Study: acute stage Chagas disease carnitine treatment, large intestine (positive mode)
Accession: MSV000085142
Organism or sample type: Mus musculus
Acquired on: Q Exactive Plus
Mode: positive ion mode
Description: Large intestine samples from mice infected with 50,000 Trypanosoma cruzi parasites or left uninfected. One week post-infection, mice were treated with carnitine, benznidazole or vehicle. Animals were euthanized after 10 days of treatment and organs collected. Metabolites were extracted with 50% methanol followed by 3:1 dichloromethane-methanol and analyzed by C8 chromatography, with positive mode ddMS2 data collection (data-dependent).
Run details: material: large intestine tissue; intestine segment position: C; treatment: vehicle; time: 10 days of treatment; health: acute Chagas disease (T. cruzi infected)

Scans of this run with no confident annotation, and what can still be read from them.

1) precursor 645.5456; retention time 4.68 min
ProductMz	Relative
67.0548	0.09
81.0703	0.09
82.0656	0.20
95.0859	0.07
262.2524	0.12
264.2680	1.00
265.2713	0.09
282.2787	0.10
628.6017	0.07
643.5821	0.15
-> Small ions: 95.0859 C7H11+, 82.0656 C5H8N+, 81.0703 C6H9+, 67.0548 C5H7+.

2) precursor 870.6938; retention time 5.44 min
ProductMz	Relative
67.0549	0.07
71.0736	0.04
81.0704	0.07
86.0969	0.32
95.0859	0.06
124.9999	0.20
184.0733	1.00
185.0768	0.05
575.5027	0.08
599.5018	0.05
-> Likely formula C50H96NO8P ([M+H]+, ion C50H97NO8P+). Class: Glycerophospholipids. A better scan would help confirm this.
Peak assignments: 67.0549: C5H7+; 81.0704: C6H9+; 86.0969: C5H12N+; 95.0859: C7H11+; 124.9999: C2H6O4P+; 184.0733: C5H15NO4P+; 575.5027: C37H67O4+

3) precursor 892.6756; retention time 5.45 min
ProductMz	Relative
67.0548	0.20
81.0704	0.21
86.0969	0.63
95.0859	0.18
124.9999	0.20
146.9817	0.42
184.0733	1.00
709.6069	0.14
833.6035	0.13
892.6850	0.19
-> Ion formula probably C50H96NNaO8P+.
Peak assignments: 67.0548: C5H7+; 81.0704: C6H9+; 86.0969: C5H12N+; 95.0859: C7H11+; 146.9817: C2H5NaO4P+; 833.6035: C47H87NaO8P+; 892.6850: precursor

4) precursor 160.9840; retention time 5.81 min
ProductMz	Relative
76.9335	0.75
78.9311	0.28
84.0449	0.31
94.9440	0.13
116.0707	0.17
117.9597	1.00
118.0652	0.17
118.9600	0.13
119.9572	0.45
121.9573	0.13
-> Reads as inorganic or metal-containing ion. A better scan would help confirm this.

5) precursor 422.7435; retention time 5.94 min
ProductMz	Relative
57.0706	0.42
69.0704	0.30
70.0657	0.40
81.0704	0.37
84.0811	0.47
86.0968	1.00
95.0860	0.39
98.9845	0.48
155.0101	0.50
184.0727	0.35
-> Small ions: 95.0860 C7H11+, 86.0968 C5H12N+, 84.0811 C5H10N+, 81.0704 C6H9+, 70.0657 C4H8N+, 69.0704 C5H9+, 57.0706 C4H9+. Possible markers: 84.0811 (lysine or pipecolate immonium), 70.0657 (proline immonium).

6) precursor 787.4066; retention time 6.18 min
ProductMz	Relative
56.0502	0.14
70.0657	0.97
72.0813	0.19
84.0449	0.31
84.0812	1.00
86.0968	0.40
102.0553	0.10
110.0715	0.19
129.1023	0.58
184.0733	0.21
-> Small ions: 110.0715 C5H8N3+, 102.0553 C4H8NO2+, 86.0968 C5H12N+, 84.0812 C5H10N+, 84.0449 C4H6NO+, 72.0813 C4H10N+, 70.0657 C4H8N+, 56.0502 C3H6N+. Possible markers: 110.0715 (histidine immonium), 84.0812 (lysine or pipecolate immonium), 84.0449 (glutamate or glutamine fragment).

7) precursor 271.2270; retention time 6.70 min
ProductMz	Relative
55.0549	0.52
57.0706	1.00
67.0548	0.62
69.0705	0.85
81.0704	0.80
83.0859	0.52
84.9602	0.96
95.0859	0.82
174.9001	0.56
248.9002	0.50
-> Ion formula probably C16H31O3+.
Peak assignments: 55.0549: C4H7+; 57.0706: C4H9+; 67.0548: C5H7+; 69.0705: C5H9+; 81.0704: C6H9+; 83.0859: C6H11+; 95.0859: C7H11+

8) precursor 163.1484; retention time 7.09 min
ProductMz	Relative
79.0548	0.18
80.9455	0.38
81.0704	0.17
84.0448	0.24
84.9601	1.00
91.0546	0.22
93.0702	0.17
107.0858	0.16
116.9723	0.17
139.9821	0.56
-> Ion formula probably C12H19+. Some main peaks are unassigned, so the spectrum may be mixed.
